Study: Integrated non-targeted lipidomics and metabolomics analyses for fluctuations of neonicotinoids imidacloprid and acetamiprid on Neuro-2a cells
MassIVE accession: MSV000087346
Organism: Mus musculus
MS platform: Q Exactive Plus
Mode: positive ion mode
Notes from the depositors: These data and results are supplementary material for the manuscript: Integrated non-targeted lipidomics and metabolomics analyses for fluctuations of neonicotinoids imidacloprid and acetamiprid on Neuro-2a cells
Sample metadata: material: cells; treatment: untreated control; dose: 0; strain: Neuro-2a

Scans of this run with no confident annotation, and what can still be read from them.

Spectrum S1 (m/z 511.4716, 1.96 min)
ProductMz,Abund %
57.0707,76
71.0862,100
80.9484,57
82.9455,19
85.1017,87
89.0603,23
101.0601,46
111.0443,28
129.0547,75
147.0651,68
Ion formula C32H63O4+; adduct and structure open. Likely class: Fatty Acyls. This scan alone may not settle the call. Confidence 0.96.
Peak formulas, by exact mass: 147.0651 C6H11O4+; 129.0547 C6H9O3+; 111.0443 C6H7O2+; 101.0601 C5H9O2+; 85.1017 C6H13+; 71.0862 C5H11+; 57.0707 C4H9+

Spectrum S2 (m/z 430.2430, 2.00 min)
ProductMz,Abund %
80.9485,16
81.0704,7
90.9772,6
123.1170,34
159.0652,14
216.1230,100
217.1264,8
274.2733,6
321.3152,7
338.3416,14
[M+H]+ of C21H35NO8; a weak lead is COC(=O)CCC(=O)OCCN1C(C)(C)CC(OC(=O)CCC(=O)OC)CC1(C)C or something close to it. Confidence 0.51.
Candidates for C21H35NO8 [M+H]+, with the chance of each: COC(=O)CCC(=O)OCCN1C(C)(C)CC(OC(=O)CCC(=O)OC)CC1(C)C (0.27); CC1(C)CC(OC(=O)CCCC(=O)O)CC(C)(C)N1CCOC(=O)CCCC(=O)O (in silico) (0.06); not listed (0.67)
Peak formulas, by exact mass: 216.1230 C10H18NO4+; 159.0652 C7H11O4+; 81.0704 C6H9+

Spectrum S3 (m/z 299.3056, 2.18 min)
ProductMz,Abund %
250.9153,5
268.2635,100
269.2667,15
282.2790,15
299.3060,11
[M+H]+ of C18H38N2O; a weak lead is N-[3-(methylamino)propyl]tetradecanamide, CCCCCCCCCCCCCC(=O)NCCCNC or something close to it. This scan alone may not settle the call. Confidence 0.60.
Candidates for C18H38N2O [M+H]+, with the chance of each: N-[3-(methylamino)propyl]tetradecanamide, CCCCCCCCCCCCCC(=O)NCCCNC (0.60); not listed (0.40)
Peak formulas, by exact mass: 299.3060 C18H39N2O+ precursor; 282.2790 C18H36NO+ (NH3 lost); 268.2635 C17H34NO+ (CH5N lost)

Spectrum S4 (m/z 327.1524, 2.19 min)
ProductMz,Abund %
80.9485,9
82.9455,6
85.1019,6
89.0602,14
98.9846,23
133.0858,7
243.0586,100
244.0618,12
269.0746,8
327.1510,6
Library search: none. No confident formula. Fragments with one fitting formula: 89.0602 C4H9O2+, 85.1019 C6H13+.

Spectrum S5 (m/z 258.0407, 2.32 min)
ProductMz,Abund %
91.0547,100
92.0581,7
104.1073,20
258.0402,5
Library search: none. No confident formula.

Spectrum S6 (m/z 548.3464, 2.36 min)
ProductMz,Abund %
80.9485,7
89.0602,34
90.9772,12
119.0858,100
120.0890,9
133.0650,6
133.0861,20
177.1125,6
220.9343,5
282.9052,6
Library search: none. No confident formula. Fragments with one fitting formula: 119.0858 C9H11+, 89.0602 C4H9O2+. Often a marker: 89.0602 (polyethylene glycol unit); isomers are possible.

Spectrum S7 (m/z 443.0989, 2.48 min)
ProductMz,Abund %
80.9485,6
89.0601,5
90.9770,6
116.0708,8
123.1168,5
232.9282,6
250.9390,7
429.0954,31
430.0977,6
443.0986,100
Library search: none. No confident formula. Fragments with one fitting formula: 116.0708 C5H10NO2+, 89.0601 C4H9O2+. Often a marker: 89.0601 (polyethylene glycol unit); isomers are possible.

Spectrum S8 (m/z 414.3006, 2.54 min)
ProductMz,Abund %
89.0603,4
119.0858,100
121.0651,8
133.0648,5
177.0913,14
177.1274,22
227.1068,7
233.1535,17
Ion formula probably C26H40NO3+. Confidence 0.74.
Peak formulas, by exact mass: 233.1535 C15H21O2+; 227.1068 C15H15O2+; 177.1274 C12H17O+; 177.0913 C11H13O2+; 133.0648 C9H9O+; 121.0651 C8H9O+; 119.0858 C9H11+
